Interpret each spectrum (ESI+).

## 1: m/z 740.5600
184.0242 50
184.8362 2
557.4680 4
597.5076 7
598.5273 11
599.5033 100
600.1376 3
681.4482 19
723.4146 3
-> Tentatively the lipid PC O-34:4 (C42H78NO7P, [M+H]+). A better scan would help confirm this. Confidence 0.51. Eluted at 2185 s.
Peak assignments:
- 598.5273 C36H73NO3P+
- 599.5033 C39H67O4+

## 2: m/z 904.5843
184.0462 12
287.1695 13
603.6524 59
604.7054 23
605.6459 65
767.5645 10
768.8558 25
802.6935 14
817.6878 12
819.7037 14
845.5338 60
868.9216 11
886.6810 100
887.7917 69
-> Ion formula probably C47H87NO13P+. Eluted at 2171 s.

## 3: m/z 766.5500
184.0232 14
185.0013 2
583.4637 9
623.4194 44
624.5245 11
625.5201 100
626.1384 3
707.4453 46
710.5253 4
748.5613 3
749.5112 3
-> Ion C40H81NO10P+, likely [M+H]+ of C40H80NO10P; structure open. A better scan would help confirm this. Confidence 0.74. Eluted at 2172 s.
Peak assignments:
- 184.0232 C7H6NO5+
- 623.4194 C32H64O9P+
- 624.5245 C34H75NO6P+
- 625.5201 C34H74O7P+

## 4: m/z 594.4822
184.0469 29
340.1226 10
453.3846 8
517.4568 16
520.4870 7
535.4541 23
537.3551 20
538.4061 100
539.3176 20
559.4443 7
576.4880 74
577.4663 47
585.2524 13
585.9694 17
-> Ion formula C32H69NO6P+; adduct and structure open. A better scan would help confirm this. Much of the strong signal is not assigned to this ion. Eluted at 2175 s.

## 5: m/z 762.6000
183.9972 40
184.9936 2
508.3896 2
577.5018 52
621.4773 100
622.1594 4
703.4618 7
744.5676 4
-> Ion formula probably C42H85NO8P+. A better scan would help confirm this. Confidence 0.66. Eluted at 2199 s.
Peak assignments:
- 621.4773 C34H70O7P+

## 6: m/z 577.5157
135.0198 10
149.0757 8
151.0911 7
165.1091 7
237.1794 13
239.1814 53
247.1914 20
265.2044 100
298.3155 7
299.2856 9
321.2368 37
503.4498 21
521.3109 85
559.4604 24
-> Ion formula probably C37H69O4+. A better scan would help confirm this. Eluted at 2191 s.

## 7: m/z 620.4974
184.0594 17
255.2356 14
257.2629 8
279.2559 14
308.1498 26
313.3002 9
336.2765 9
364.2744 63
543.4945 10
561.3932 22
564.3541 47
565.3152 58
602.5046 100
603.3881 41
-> Ion formula C34H71NO6P+; adduct and structure open. A better scan would help confirm this. Eluted at 2174 s.

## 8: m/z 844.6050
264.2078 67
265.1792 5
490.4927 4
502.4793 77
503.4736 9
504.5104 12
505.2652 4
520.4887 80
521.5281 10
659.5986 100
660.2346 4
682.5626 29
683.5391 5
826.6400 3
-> Tentatively the lipid Hex2Cer 34:1;O2 (C46H87NO13, [M+H-H2O]+). A better scan would help confirm this. Confidence 0.67. Eluted at 2180 s.
Peak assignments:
- 265.1792 C16H25O3+
- 490.4927 C33H64NO+
- 502.4793 C30H64NO4+
- 504.5104 C34H66NO+
- 505.2652 C24H41O11+
- 521.5281 C35H69O2+
- 659.5986 C43H79O4+
- 682.5626 C40H76NO7+
- 683.5391 C40H75O8+

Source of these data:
Sample origin: Homo sapiens
Mass spectrometer: LTQ Orbitrap Velos
Preparation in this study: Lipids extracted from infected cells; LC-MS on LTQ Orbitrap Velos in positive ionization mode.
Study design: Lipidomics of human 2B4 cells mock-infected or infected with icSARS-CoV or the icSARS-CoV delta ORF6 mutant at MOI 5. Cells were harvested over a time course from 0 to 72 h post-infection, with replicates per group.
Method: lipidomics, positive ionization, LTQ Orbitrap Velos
Dose: MOI 5
Material: cells
Treatment: icSARS-CoV delta ORF6 mutant infection
Strain: 2B4
Time: 72 h post-infection
Dataset: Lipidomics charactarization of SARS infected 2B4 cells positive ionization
